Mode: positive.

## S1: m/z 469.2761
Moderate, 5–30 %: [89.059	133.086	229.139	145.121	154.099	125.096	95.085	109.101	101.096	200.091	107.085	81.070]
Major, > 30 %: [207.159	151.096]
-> Small ions: 151.096 C6H15O4+, 145.121 C8H17O2+, 133.086 C6H13O3+, 125.096 C8H13O+, 109.101 C8H13+, 107.085 C8H11+, 101.096 C6H13O+, 95.085 C7H11+, 89.059 C4H9O2+, 81.070 C6H9+. Ranked ion formulas (unconfirmed): C23H42NaO8+ 0.18. Retention time: 9.1 min.

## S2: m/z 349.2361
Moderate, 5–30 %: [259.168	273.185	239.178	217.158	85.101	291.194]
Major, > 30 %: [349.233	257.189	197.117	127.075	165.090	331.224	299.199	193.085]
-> Losses from the precursor: H2O to 331.224. Small ions: 165.090 C10H13O2+, 127.075 C7H11O2+, 85.101 C6H13+. Retention time: 9.7 min.

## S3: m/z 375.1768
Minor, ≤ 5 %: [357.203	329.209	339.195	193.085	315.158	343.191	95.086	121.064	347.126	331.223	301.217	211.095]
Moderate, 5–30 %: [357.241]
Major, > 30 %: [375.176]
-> Ion C19H28NaO6+, likely [M+Na]+ of C19H28O6; structure open. Retention time: 8.3 min.

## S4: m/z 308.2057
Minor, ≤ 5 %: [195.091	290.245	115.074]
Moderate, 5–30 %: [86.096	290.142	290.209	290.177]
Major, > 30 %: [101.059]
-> Tentative composition C14H30NO6+. Another ion of the same compound would help confirm this. Retention time: 5.8 min.
Assigned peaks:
  115.074: C6H11O2+
  101.059: C5H9O2+
  86.096: C5H12N+

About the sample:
Source given for the study: environmental samples
Instrument: LTQ Orbitrap Elite
Material: sea spray aerosol on filter
Dataset: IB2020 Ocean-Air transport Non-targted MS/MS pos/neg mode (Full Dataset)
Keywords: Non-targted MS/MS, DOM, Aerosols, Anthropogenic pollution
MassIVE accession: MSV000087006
